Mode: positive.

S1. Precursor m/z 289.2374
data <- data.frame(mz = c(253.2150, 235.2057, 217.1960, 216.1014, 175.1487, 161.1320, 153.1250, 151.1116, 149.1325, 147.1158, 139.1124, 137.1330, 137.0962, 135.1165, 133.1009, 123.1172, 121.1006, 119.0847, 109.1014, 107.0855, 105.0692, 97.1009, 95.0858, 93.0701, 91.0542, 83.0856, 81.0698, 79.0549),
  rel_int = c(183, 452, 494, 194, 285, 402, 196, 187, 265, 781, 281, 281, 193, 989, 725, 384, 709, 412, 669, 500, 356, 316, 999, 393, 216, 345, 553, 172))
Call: Likely formula C16H32O4 ([M+H]+, ion C16H33O4+). Estimated probability 1.00. Observed at 5.3 min.
Fragment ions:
  m/z 253.2150 C16H29O2+ (loss of 2 H2O)
  m/z 235.2057 C16H27O+ (loss of 3 H2O)
  m/z 175.1487 C13H19+
  m/z 151.1116 C10H15O+
  m/z 149.1325 C11H17+
  m/z 147.1158 C11H15+
  m/z 139.1124 C9H15O+
  m/z 137.1330 C10H17+
  m/z 137.0962 C9H13O+
  m/z 135.1165 C10H15+
  m/z 133.1009 C10H13+
  m/z 123.1172 C9H15+
  m/z 121.1006 C9H13+
  m/z 119.0847 C9H11+
  m/z 109.1014 C8H13+
  m/z 107.0855 C8H11+
  m/z 105.0692 C8H9+
  m/z 97.1009 C7H13+
  m/z 95.0858 C7H11+
  m/z 93.0701 C7H9+
  m/z 91.0542 C7H7+
  m/z 83.0856 C6H11+
  m/z 81.0698 C6H9+
  m/z 79.0549 C6H7+
Ranked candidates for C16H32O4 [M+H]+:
  9,16-dihydroxy-palmitic acid, O=C(O)CCCCCCCC(O)CCCCCCCO, p=0.06
  10,16-dihydroxyhexadecanoic acid, O=C(O)CCCCCCCCC(O)CCCCCCO, p=0.05
  8,16-dihydroxyhexadecanoic acid, O=C(O)CCCCCCC(O)CCCCCCCCO, p=0.04
  something else, p=0.85

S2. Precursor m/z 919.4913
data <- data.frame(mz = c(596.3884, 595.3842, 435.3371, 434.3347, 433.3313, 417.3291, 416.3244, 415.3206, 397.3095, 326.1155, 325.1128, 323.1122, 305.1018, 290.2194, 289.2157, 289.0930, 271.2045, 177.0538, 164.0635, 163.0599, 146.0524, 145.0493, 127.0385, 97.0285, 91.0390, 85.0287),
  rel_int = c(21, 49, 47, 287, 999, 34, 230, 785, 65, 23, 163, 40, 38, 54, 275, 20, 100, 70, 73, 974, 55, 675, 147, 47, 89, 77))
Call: [M+H]+ of C45H74O19; a weak lead is CC1CCC2(OC1)OC1CC3C4CCC5CC(OC6OC(CO)C(OC7OC(CO)C(O)C(O)C7O)C(O)C6OC6OC(CO)C(O)C(O)C6O)C(O)CC5(C)C4CCC3(C)C1C2C or something close to it. Estimated probability 0.52. Observed at 6.1 min.
Fragment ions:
  m/z 595.3842 C33H55O9+
  m/z 433.3313 C27H45O4+
  m/z 415.3206 C27H43O3+
  m/z 397.3095 C27H41O2+
  m/z 325.1128 C12H21O10+
  m/z 323.1122 C16H19O7+
  m/z 289.2157 C19H29O2+
  m/z 271.2045 C19H27O+
  m/z 177.0538 C10H9O3+
  m/z 163.0599 C6H11O5+
  m/z 145.0493 C6H9O4+
  m/z 127.0385 C6H7O3+
  m/z 97.0285 C5H5O2+
  m/z 91.0390 C3H7O3+
  m/z 85.0287 C4H5O2+
Ranked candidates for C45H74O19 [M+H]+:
  CC1=C(CCC(C)COC2OC(CO)C(O)C(O)C2O)OC2CC3C4CCC5CC(OC6OC(CO)C(O)C(O)C6OC6OC(CO)C(O)C(O)C6O)C(O)CC5(C)C4CCC3(C)C12, p=0.04
  CC1CCC2(OC1)OC1CC3C4CCC5CC(OC6OC(CO)C(O)C(OC7OC(CO)C(O)C(O)C7OC7OC(CO)C(O)C(O)C7O)C6O)C(O)CC5(C)C4CCC3(C)C1C2C, p=0.04
  CC1CCC2(OC1)OC1CC3C4CCC5CC(OC6OC(CO)C(OC7OC(CO)C(O)C(O)C7O)C(O)C6OC6OC(CO)C(O)C(O)C6O)C(O)CC5(C)C4CCC3(C)C1C2C, p=0.03
  something else, p=0.89

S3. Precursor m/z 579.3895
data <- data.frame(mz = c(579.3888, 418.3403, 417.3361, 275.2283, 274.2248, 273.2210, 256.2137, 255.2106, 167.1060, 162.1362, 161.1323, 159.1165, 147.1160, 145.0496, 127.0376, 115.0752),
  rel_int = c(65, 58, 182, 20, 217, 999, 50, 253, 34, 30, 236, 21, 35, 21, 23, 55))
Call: [M+H]+ of C33H54O8; probably Timosaponin a1, CC1CCC2(OC1)OC1CC3C4CCC5CC(OC6OC(CO)C(O)C(O)C6O)CCC5(C)C4CCC3(C)C1C2C or a near isomer. Estimated probability 0.72. Observed at 5.5 min.
Fragment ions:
  m/z 579.3888 precursor
  m/z 417.3361 C27H45O3+
  m/z 273.2210 C19H29O+
  m/z 255.2106 C19H27+
  m/z 161.1323 C12H17+
  m/z 115.0752 C6H11O2+
Ranked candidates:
  Timosaponin a1, CC1CCC2(OC1)OC1CC3C4CCC5CC(OC6OC(CO)C(O)C(O)C6O)CCC5(C)C4CCC3(C)C1C2C as [M+H]+, p=0.18
  Asparagoside B, CC(CCC1(O)OC2CC3C4CCC5CC(O)CCC5(C)C4CCC3(C)C2C1C)COC1OC(CO)C(O)C(O)C1O as [M+H-H2O]+, p=0.07
  something else, p=0.75

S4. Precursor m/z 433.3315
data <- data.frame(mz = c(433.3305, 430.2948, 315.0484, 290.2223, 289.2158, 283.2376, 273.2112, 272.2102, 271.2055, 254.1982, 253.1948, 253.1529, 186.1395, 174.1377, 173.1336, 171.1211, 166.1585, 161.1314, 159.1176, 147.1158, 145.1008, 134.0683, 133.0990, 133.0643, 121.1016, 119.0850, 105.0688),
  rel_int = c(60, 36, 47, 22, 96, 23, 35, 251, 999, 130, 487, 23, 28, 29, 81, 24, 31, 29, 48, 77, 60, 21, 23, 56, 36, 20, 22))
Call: [M+H]+ of C27H44O4; a weak lead is Gitogenin, CC1CCC2(OC1)OC1CC3C4CCC5CC(O)C(O)CC5(C)C4CCC3(C)C1C2C or something close to it. Estimated probability 0.51. Observed at 5.8 min.
Fragment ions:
  m/z 433.3305 precursor
  m/z 289.2158 C19H29O2+
  m/z 271.2055 C19H27O+
  m/z 147.1158 C11H15+
  m/z 145.1008 C11H13+
  m/z 133.0643 C9H9O+
Ranked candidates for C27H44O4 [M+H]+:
  Gitogenin, CC1CCC2(OC1)OC1CC3C4CCC5CC(O)C(O)CC5(C)C4CCC3(C)C1C2C, p=0.22
  Rockogenin, CC1CCC2(OC1)OC1CC3C4CCC5CC(O)CCC5(C)C4CC(O)C3(C)C1C2C, p=0.07
  Chlorogenin, CC1CCC2(OC1)OC1CC3C4CC(O)C5CC(O)CCC5(C)C4CCC3(C)C1C2C, p=0.05
  5beta-spirostan-1beta,3alpha-diol, CC1CCC2(OC1)OC1CC3C4CCC5CC(O)CC(O)C5(C)C4CCC3(C)C1C2C, p=0.04
  something else, p=0.62

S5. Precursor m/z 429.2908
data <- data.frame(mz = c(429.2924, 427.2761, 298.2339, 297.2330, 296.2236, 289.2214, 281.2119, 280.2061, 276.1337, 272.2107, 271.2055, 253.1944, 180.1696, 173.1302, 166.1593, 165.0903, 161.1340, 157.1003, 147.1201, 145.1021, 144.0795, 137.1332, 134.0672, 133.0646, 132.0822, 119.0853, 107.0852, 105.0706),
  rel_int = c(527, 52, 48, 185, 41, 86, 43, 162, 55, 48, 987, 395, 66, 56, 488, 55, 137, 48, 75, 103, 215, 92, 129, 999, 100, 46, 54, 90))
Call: Small ions: 166.1593 C11H20N+, 107.0852 C8H11+. Observed at 5.8 min.

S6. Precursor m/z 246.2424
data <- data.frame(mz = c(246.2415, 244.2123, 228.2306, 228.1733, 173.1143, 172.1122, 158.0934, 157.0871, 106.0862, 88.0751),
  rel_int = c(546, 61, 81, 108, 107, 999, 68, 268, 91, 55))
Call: Best ion formula, uncertain: C14H32NO2+. Much of the strong signal is not assigned to this ion. Observed at 5.1 min.

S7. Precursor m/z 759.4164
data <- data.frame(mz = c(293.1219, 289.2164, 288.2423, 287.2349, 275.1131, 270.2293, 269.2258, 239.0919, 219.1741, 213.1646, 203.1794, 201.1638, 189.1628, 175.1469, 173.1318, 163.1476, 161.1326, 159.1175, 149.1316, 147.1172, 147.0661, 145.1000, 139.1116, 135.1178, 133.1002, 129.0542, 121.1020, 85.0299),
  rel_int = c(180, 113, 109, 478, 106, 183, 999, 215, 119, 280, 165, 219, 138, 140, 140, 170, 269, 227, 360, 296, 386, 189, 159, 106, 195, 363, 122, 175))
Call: Likely formula C38H62O15 ([M+H]+, ion C38H63O15+). Estimated probability 0.81. Observed at 5.0 min.
Fragment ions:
  m/z 293.1219 C12H21O8+
  m/z 289.2164 C19H29O2+
  m/z 275.1131 C12H19O7+
  m/z 269.2258 C20H29+
  m/z 239.0919 C12H15O5+
  m/z 219.1741 C15H23O+
  m/z 203.1794 C15H23+
  m/z 201.1638 C15H21+
  m/z 189.1628 C14H21+
  m/z 175.1469 C13H19+
  m/z 173.1318 C13H17+
  m/z 163.1476 C12H19+
  m/z 161.1326 C12H17+
  m/z 159.1175 C12H15+
  m/z 149.1316 C11H17+
  m/z 147.1172 C11H15+
  m/z 145.1000 C11H13+
  m/z 139.1116 C9H15O+
  m/z 133.1002 C10H13+
  m/z 129.0542 C6H9O3+

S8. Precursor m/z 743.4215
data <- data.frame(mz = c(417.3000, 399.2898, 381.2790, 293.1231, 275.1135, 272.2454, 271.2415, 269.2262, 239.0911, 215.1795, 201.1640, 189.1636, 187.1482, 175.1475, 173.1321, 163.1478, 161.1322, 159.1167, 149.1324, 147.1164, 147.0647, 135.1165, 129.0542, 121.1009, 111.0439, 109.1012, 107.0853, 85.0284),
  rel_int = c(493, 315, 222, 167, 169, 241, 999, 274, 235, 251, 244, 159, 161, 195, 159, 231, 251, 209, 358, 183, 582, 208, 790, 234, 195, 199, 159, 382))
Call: Likely formula C38H62O14 ([M+H]+, ion C38H63O14+). Estimated probability 0.77. Observed at 5.6 min.
Fragment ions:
  m/z 417.3000 C26H41O4+
  m/z 399.2898 C26H39O3+
  m/z 381.2790 C26H37O2+
  m/z 293.1231 C12H21O8+
  m/z 271.2415 C20H31+
  m/z 269.2262 C20H29+
  m/z 239.0911 C12H15O5+
  m/z 215.1795 C16H23+
  m/z 201.1640 C15H21+
  m/z 189.1636 C14H21+
  m/z 187.1482 C14H19+
  m/z 175.1475 C13H19+
  m/z 173.1321 C13H17+
  m/z 163.1478 C12H19+
  m/z 161.1322 C12H17+
  m/z 159.1167 C12H15+
  m/z 149.1324 C11H17+
  m/z 147.1164 C11H15+
  m/z 147.0647 C6H11O4+
  m/z 135.1165 C10H15+
  m/z 129.0542 C6H9O3+
  m/z 121.1009 C9H13+
  m/z 111.0439 C6H7O2+
  m/z 109.1012 C8H13+
  m/z 107.0853 C8H11+
  m/z 85.0284 C4H5O2+

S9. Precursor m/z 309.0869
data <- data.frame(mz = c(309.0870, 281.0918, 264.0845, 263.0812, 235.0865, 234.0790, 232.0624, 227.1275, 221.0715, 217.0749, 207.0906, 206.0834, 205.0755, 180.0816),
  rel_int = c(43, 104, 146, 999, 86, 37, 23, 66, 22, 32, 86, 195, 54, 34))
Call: [M+H]+ of C17H12N2O4, probably Flazin, O=C(O)c1cc2c([nH]c3ccccc32)c(-c2ccc(CO)o2)n1. Estimated probability 0.81. Observed at 4.6 min.
Fragment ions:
  m/z 309.0870 precursor
  m/z 281.0918 C16H13N2O3+ (loss of CO)
  m/z 263.0812 C16H11N2O2+ (loss of CH2O2)
  m/z 235.0865 C15H11N2O+ (loss of C2H2O3)
  m/z 207.0906 C14H11N2+
  m/z 206.0834 C14H10N2+•
  m/z 205.0755 C14H9N2+
Ranked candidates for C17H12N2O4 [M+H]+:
  Flazin, O=C(O)c1cc2c([nH]c3ccccc32)c(-c2ccc(CO)o2)n1, p=0.81
  something else, p=0.19

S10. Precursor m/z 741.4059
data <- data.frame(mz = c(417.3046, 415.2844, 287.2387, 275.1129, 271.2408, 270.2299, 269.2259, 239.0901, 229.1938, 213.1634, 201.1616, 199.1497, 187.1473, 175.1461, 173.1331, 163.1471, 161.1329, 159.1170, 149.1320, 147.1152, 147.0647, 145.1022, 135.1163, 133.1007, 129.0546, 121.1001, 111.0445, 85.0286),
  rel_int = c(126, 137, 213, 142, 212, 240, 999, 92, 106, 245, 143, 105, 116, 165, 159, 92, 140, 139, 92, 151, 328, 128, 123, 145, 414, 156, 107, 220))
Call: Likely formula C38H60O14 ([M+H]+, ion C38H61O14+). Estimated probability 0.72. Observed at 5.0 min.
Fragment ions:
  m/z 415.2844 C26H39O4+
  m/z 275.1129 C12H19O7+
  m/z 271.2408 C20H31+
  m/z 269.2259 C20H29+
  m/z 239.0901 C12H15O5+
  m/z 229.1938 C17H25+
  m/z 213.1634 C16H21+
  m/z 187.1473 C14H19+
  m/z 173.1331 C13H17+
  m/z 163.1471 C12H19+
  m/z 161.1329 C12H17+
  m/z 159.1170 C12H15+
  m/z 149.1320 C11H17+
  m/z 147.0647 C6H11O4+
  m/z 135.1163 C10H15+
  m/z 133.1007 C10H13+
  m/z 129.0546 C6H9O3+
  m/z 121.1001 C9H13+
  m/z 111.0445 C6H7O2+
  m/z 85.0286 C4H5O2+

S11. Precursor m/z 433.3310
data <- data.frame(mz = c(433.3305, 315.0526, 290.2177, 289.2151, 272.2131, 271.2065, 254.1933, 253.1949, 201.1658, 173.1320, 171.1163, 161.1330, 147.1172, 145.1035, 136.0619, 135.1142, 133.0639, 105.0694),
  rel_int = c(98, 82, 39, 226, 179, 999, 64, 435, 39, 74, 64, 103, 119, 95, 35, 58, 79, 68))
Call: Ion formula C27H45O4+; adduct and structure open. This scan alone may not settle the call. Observed at 5.9 min.

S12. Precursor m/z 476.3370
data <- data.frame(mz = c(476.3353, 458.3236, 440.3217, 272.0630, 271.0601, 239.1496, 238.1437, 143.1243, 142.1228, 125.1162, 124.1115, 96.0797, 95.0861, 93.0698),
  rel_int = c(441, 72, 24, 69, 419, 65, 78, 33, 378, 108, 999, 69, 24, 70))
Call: Small ions: 142.1228 C8H16NO+, 124.1115 C8H14N+, 93.0698 C7H9+. Observed at 4.6 min.

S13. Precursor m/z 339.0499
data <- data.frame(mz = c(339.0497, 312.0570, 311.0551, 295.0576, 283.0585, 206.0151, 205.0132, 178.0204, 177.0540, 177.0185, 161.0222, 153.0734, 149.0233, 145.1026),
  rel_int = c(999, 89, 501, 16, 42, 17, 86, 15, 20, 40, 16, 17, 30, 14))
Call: Likely formula C18H10O7 ([M+H]+, ion C18H11O7+). Estimated probability 0.81. Observed at 5.4 min.
Fragment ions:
  m/z 339.0497 precursor
  m/z 311.0551 C17H11O6+ (loss of CO)
  m/z 283.0585 C16H11O5+ (loss of C2O2)
  m/z 177.0185 C9H5O4+
  m/z 149.0233 C8H5O3+
Ranked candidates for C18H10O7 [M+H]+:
  2,7,8-trihydroxy-3-(4-hydroxyphenyl)dibenzofuran-1,4-dione, O=C1C(c2ccc(O)cc2)=C(O)C(=O)c2c1oc1cc(O)c(O)cc21, p=0.17
  something else, p=0.83

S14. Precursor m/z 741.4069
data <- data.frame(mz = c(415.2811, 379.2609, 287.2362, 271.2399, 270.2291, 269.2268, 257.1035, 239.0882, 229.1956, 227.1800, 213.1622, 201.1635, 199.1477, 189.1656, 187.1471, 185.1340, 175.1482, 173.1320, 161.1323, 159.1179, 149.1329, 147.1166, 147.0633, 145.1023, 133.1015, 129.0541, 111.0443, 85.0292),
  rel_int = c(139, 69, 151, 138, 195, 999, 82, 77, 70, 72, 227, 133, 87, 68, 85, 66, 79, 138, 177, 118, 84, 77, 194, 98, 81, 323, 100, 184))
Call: Likely formula C38H60O14 ([M+H]+, ion C38H61O14+). Estimated probability 0.73. Observed at 5.0 min.
Fragment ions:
  m/z 287.2362 C20H31O+
  m/z 269.2268 C20H29+
  m/z 229.1956 C17H25+
  m/z 227.1800 C17H23+
  m/z 201.1635 C15H21+
  m/z 199.1477 C15H19+
  m/z 187.1471 C14H19+
  m/z 175.1482 C13H19+
  m/z 173.1320 C13H17+
  m/z 161.1323 C12H17+
  m/z 149.1329 C11H17+
  m/z 147.1166 C11H15+
  m/z 133.1015 C10H13+
  m/z 129.0541 C6H9O3+
  m/z 111.0443 C6H7O2+
  m/z 85.0292 C4H5O2+

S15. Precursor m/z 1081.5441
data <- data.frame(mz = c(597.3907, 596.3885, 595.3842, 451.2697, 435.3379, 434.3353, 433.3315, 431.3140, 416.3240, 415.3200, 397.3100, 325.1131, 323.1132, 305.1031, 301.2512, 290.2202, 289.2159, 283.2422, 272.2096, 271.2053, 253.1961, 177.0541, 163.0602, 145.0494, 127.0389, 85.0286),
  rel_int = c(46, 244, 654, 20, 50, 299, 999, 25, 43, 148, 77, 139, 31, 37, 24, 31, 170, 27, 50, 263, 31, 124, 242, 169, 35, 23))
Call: [M+H-H2O]+ of C51H86O25; a weak lead is CC(CCC1(O)OC2CC3C4CCC5CC(OC6OC(CO)C(OC7OC(CO)C(O)C(O)C7OC7OC(CO)C(O)C(O)C7O)C(O)C6O)C(O)CC5(C)C4CCC3(C)C2C1C)COC1OC(CO)C(O)C(O)C1O or something close to it. Estimated probability 0.51. Observed at 5.9 min.
Fragment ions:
  m/z 595.3842 C33H55O9+
  m/z 433.3315 C27H45O4+
  m/z 415.3200 C27H43O3+
  m/z 397.3100 C27H41O2+
  m/z 325.1131 C12H21O10+
  m/z 289.2159 C19H29O2+
  m/z 271.2053 C19H27O+
  m/z 177.0541 C10H9O3+
  m/z 163.0602 C6H11O5+
  m/z 145.0494 C6H9O4+

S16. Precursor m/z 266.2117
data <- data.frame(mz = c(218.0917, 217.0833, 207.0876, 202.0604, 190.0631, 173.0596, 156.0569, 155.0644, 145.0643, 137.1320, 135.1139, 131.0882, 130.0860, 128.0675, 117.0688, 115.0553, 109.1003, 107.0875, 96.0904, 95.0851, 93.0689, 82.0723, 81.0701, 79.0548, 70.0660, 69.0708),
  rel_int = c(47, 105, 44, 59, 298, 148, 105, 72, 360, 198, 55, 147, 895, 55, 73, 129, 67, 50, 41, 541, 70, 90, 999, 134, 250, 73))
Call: Tentative formulas, best first: C16H28NO2+, score 0.70. Under C16H28NO2+: peaks explained: 145.0643 C10H9O+, 137.1320 C10H17+, 130.0860 C6H12NO2+, 117.0688 C9H9+, 109.1003 C8H13+, 95.0851 C7H11+, 93.0689 C7H9+, 81.0701 C6H9+, 79.0548 C6H7+. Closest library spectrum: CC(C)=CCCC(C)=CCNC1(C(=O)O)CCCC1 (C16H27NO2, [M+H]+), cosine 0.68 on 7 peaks; too weak to name it. Observed at 4.6 min.

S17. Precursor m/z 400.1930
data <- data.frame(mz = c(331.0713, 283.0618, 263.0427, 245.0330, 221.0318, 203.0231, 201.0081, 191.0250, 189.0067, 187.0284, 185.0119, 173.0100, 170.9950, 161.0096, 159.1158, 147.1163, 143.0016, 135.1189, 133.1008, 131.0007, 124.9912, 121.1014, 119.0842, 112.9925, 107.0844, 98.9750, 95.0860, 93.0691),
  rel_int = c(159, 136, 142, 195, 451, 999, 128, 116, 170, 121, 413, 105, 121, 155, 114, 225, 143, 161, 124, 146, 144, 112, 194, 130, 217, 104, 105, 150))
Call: Small ions: 147.1163 C11H15+, 133.1008 C10H13+, 121.1014 C9H13+, 93.0691 C7H9+. Observed at 5.7 min.

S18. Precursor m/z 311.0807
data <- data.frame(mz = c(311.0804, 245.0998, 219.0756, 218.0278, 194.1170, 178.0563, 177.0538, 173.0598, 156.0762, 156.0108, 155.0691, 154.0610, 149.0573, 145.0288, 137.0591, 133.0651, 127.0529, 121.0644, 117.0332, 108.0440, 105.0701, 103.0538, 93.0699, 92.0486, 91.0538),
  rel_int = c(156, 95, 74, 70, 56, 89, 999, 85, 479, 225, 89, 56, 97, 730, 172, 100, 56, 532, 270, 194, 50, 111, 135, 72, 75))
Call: [M+H]+ of C12H14N4O4S; a weak lead is Sulfadimethoxine, COc1cc(NS(=O)(=O)c2ccc(N)cc2)nc(OC)n1 or something close to it. Estimated probability 0.52. Observed at 4.5 min.
Fragment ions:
  m/z 311.0804 precursor
  m/z 219.0756 C11H11N2O3+ (loss of CH4N2OS)
  m/z 177.0538 C10H9O3+
  m/z 156.0762 C6H10N3O2+
  m/z 156.0108 C6H6NO2S+
  m/z 155.0691 C8H11O3+
  m/z 154.0610 C6H8N3O2+
  m/z 145.0288 C9H5O2+
  m/z 137.0591 C8H9O2+
  m/z 133.0651 C9H9O+
  m/z 121.0644 C8H9O+
  m/z 117.0332 C8H5O+
  m/z 108.0440 C6H6NO+
  m/z 105.0701 C8H9+
  m/z 103.0538 C8H7+
  m/z 93.0699 C7H9+
  m/z 92.0486 C6H6N+
  m/z 91.0538 C7H7+
Ranked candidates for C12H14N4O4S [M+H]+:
  Sulfadimethoxine, COc1cc(NS(=O)(=O)c2ccc(N)cc2)nc(OC)n1, p=0.23
  sulphamoprine, COc1cc(OC)nc(NS(=O)(=O)c2ccc(N)cc2)n1, p=0.06
  something else, p=0.71

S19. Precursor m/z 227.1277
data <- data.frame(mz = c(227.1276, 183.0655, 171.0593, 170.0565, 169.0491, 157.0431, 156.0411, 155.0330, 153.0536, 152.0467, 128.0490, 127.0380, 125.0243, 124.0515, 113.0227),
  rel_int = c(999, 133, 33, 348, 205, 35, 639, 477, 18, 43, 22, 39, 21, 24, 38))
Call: [M+H]+ of C12H18O4, probably Allixin, CCCCCc1oc(C)c(OC)c(=O)c1O. Likely class: Pyrans. Estimated probability 0.73. Observed at 5.8 min.
Fragment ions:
  m/z 227.1276 precursor
  m/z 183.0655 C9H11O4+ (loss of C3H8)
  m/z 170.0565 C8H10O4+•
  m/z 169.0491 C8H9O4+ (*Cc1oc(C)c(OC)c(=O)c1O)
  m/z 156.0411 C7H8O4+•
  m/z 155.0330 C7H7O4+ (*c1oc(C)c(OC)c(=O)c1O)
  m/z 127.0380 C6H7O3+
  m/z 113.0227 C5H5O3+
Ranked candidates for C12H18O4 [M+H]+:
  Allixin, CCCCCc1oc(C)c(OC)c(=O)c1O, p=0.73
  3-butyl-4,5-dimethoxybenzene-1,2-diol, CCCCc1c(O)c(O)cc(OC)c1OC, p=0.03
  something else, p=0.24

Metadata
Source given for the study: food metagenome
Mass spectrometer: maXis
Extract: ethanol-water
Material: food
Method: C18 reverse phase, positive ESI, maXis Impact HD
Data set: GFOP - Food - Plate1-26;28
Accession: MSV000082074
